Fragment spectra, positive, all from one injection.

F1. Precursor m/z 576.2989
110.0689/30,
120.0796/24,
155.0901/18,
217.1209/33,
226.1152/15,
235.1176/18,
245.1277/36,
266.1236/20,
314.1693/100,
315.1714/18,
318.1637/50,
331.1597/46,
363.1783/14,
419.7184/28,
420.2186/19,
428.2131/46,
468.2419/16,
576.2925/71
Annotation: Unassigned. It comes off at 82 s.

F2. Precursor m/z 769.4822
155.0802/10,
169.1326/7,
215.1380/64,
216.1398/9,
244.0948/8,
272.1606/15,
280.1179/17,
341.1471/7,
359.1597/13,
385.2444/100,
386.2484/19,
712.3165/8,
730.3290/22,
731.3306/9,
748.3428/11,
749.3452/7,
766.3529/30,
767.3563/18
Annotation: Ion formula C36H65N8O10+; adduct and structure open. A better scan would help confirm this. Estimated probability 0.97. It comes off at 138 s.

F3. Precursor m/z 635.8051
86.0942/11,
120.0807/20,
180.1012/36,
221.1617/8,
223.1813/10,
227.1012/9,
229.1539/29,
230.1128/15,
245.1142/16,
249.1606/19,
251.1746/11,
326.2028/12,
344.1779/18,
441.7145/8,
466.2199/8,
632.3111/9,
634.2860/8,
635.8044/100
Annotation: Small ions: 120.0807 C8H10N+, 86.0942 C5H12N+. Possible markers: 120.0807 (phenylalanine immonium), 86.0942 (leucine or isoleucine immonium). It comes off at 201 s.

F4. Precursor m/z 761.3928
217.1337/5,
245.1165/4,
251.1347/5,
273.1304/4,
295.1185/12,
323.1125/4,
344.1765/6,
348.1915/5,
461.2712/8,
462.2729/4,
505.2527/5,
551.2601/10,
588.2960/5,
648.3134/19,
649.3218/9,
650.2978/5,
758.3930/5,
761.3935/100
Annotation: Best ion formula, uncertain: C37H54N8NaO8+. This ion alone may not settle the call. Estimated probability 0.71. It comes off at 206 s.

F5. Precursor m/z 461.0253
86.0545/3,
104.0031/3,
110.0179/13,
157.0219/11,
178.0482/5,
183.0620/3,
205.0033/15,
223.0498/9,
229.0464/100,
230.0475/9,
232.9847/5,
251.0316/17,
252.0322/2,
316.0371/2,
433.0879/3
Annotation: Ranked ion formulas (unconfirmed): C12H18N2O13PS+, score 0.09. It comes off at 146 s.

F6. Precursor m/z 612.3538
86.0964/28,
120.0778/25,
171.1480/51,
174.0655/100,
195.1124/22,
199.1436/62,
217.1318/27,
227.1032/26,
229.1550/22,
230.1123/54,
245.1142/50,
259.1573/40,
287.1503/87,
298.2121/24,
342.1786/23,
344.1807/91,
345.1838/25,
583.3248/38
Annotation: Small ions: 86.0964 C5H12N+. Possible markers: 86.0964 (leucine or isoleucine immonium). It comes off at 172 s.

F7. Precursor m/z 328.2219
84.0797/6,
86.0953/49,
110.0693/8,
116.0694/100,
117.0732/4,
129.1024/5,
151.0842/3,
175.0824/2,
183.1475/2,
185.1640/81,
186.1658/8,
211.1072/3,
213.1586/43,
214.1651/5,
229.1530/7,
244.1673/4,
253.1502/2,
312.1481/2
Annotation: [M+H]+ of C16H29N3O4; a weak lead is Leu-Val-Pro, CC(C)CC(N)C(=O)NC(C(=O)N1CCCC1C(=O)O)C(C)C or something close to it. Likely class: Carboxylic acids and derivatives. Estimated probability 0.52. It comes off at 83 s.
Possible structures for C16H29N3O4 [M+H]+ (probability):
  Ile-Val-Pro, CCC(C)C(N)C(=O)NC(C(=O)N1CCCC1C(=O)O)C(C)C 10%
  Val-Ile-Pro, CCC(C)C(NC(=O)C(N)C(C)C)C(=O)N1CCCC1C(=O)O 8%
  Leu-Val-Pro, CC(C)CC(N)C(=O)NC(C(=O)N1CCCC1C(=O)O)C(C)C 6%
  Val-Leu-Pro, CC(C)CC(NC(=O)C(N)C(C)C)C(=O)N1CCCC1C(=O)O 4%
  none of these 72%

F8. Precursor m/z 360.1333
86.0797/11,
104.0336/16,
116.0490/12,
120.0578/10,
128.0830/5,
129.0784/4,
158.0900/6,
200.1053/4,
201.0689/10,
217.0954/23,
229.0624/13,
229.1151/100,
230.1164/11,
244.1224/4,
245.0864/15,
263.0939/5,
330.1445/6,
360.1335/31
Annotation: Small ions: 116.0490 C8H6N+. It comes off at 140 s.

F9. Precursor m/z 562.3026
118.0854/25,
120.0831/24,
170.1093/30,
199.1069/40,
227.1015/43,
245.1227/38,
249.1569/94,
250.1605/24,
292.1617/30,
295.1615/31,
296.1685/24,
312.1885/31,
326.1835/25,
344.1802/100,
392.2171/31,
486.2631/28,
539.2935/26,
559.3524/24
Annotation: Small ions: 118.0854 C5H12NO2+. It comes off at 212 s.

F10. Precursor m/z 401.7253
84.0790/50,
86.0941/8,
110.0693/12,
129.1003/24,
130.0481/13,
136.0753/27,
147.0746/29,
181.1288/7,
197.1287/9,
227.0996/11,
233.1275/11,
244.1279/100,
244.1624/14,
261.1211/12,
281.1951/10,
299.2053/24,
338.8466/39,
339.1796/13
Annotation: Small ions: 86.0941 C5H12N+, 84.0790 C5H10N+. Possible markers: 84.0790 (lysine or pipecolate immonium). It comes off at 96 s.

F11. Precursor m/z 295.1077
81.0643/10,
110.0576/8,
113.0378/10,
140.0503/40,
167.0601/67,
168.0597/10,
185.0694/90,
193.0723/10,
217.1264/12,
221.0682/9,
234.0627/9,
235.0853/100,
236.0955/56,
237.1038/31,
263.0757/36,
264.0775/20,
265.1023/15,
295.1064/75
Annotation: Losses from the precursor: C2H4O2 to 235.0853. Best ion formula, uncertain: C17H15N2O3+. Estimated probability 0.57. It comes off at 238 s.

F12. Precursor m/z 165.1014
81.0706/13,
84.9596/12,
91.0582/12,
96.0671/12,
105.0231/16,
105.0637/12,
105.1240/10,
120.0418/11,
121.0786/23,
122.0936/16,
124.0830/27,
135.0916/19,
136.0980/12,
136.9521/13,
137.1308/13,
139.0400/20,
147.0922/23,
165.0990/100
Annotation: Losses from the precursor: HNCO to 122.0936, C2H7N to 120.0418. Small ions: 81.0706 C6H9+. It comes off at 219 s.

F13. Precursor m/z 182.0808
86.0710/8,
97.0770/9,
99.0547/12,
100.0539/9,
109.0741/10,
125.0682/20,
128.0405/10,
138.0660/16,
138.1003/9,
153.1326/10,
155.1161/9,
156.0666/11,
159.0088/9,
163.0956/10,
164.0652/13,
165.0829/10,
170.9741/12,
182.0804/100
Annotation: Best ion formula, uncertain: C9H12NO3+. It comes off at 292 s.

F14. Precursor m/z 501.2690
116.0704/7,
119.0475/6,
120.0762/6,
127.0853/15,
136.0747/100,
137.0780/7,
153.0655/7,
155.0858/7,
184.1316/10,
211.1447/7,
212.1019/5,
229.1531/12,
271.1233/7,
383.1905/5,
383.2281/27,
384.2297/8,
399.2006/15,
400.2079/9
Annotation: Best ion formula, uncertain: C21H37N6O8+. The call may need more than this one scan. Estimated probability 0.61. It comes off at 221 s.

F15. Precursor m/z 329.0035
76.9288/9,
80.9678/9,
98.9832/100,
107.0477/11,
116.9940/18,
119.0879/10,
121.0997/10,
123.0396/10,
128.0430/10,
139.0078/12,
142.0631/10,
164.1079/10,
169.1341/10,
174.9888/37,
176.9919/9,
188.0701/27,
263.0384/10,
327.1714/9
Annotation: [M+K]+ of C10H14N2O4S2; best candidate, uncertain: sultiame, NS(=O)(=O)c1ccc(N2CCCCS2(=O)=O)cc1. Likely class: Benzene and substituted derivatives. Estimated probability 0.58. It comes off at 224 s.
Possible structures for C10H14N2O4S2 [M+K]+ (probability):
  sultiame, NS(=O)(=O)c1ccc(N2CCCCS2(=O)=O)cc1 58%
  none of these 42%

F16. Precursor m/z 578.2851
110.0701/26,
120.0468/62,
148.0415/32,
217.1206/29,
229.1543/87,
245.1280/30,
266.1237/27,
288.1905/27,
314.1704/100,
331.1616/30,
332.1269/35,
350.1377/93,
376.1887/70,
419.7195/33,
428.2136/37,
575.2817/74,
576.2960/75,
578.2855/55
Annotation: C24H44N5O9S+; most likely C24H43N5O9S as [M+H]+. No structure assigned. Estimated probability 0.84. It comes off at 102 s.
Possible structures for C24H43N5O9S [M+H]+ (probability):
  CC(C)CC(NC(=O)C1CCCN1C(=O)C(CCS(C)=O)NC(=O)C(NC(=O)C(N)C(C)O)C(C)O)C(=O)O (in silico) 7%
  CCC(C)C(NC(=O)C1CCCN1C(=O)C(CCS(C)=O)NC(=O)C(NC(=O)C(N)C(C)O)C(C)O)C(=O)O (in silico) 3%
  none of these 90%

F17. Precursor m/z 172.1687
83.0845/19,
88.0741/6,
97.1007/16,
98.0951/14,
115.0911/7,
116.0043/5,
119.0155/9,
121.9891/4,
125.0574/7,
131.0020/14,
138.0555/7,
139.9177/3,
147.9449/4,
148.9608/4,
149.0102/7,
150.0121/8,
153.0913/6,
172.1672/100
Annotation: Best ion formula, uncertain: C10H22NO+. A better scan would help confirm this. It comes off at 275 s.

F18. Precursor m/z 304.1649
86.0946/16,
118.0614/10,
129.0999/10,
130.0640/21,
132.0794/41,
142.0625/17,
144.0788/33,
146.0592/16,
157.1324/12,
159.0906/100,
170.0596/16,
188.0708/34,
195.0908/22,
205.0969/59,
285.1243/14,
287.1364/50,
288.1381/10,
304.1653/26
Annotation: Losses from the precursor: NH3 to 287.1364. [M+H]+ of C16H21N3O3; a weak lead is tryptophylvaline, CC(C)C(NC(=O)C(N)Cc1c[nH]c2ccccc12)C(=O)O or something close to it. Likely class: Carboxylic acids and derivatives. Estimated probability 0.55. It comes off at 122 s.
Possible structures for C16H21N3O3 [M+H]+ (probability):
  tryptophylvaline, CC(C)C(NC(=O)C(N)Cc1c[nH]c2ccccc12)C(=O)O 55%
  Val-trp, CC(C)C(N)C(=O)NC(Cc1c[nH]c2ccccc12)C(=O)O 11%
  none of these 34%

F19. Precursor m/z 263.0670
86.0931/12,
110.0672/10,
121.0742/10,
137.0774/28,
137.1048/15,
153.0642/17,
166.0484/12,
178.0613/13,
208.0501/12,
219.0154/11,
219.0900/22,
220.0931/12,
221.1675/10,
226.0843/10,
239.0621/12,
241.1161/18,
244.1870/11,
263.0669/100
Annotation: Best ion formula, uncertain: C15H12NaO3+. This ion alone may not settle the call. Much of the strong signal is not assigned to this ion. It comes off at 217 s.

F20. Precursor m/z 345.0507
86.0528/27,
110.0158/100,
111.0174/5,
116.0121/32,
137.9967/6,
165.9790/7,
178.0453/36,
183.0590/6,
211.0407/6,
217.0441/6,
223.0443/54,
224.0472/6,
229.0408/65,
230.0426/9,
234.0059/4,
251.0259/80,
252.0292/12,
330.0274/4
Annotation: Ranked ion formulas (unconfirmed): C11H13N4O7S+, score 0.24. It comes off at 157 s.

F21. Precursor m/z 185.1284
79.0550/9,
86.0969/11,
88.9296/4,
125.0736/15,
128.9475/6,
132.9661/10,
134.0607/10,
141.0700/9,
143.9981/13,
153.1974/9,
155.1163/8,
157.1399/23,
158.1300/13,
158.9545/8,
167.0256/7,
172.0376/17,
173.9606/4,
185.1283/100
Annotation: Losses from the precursor: CH2O to 155.1163. Ion formula C9H17N2O2+; adduct and structure open. A better scan would help confirm this. It comes off at 245 s.

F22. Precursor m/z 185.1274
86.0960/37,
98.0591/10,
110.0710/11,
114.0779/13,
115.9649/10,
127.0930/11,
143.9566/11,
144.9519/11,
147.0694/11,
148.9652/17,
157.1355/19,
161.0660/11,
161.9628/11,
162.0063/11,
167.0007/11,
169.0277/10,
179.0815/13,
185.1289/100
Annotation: Best ion formula, uncertain: C9H17N2O2+. A better scan would help confirm this. It comes off at 285 s.

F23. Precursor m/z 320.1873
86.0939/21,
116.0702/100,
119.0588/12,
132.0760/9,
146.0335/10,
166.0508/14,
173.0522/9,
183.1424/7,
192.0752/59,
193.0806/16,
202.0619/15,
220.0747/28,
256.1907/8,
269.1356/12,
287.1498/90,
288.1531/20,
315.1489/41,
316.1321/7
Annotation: C15H30NO4S+; most likely C15H29NO4S as [M+H]+. No structure assigned. Likely class: Carboxylic acids and derivatives. A better scan would help confirm this. Estimated probability 0.86. It comes off at 197 s.
Possible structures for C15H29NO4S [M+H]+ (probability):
  2-(decanoylamino)-4-methylsulfinylbutanoic acid, CCCCCCCCCC(=O)NC(CCS(C)=O)C(=O)O (in silico) 13%
  none of these 87%

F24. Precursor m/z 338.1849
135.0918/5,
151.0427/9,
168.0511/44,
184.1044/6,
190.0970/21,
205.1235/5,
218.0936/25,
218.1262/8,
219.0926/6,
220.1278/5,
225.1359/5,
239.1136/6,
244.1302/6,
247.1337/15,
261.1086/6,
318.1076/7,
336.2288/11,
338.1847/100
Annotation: No annotation. It comes off at 209 s.

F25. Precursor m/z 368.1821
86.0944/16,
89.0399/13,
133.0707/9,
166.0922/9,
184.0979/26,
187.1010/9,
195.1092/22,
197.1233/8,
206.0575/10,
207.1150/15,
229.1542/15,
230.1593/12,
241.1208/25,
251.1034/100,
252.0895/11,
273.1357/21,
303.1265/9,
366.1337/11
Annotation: Small ions: 86.0944 C5H12N+. Possible markers: 86.0944 (leucine or isoleucine immonium). It comes off at 219 s.

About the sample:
Species: Escherichia coli
MS platform: maXis 4G
Preparation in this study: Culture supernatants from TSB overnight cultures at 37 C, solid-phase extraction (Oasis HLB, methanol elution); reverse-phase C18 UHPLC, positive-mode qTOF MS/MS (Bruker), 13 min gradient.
Material: culture supernatant
Extract: solid-phase extraction, methanol eluate
Medium: tryptic soy broth
Data set: AMG Bloom Attack
Accession: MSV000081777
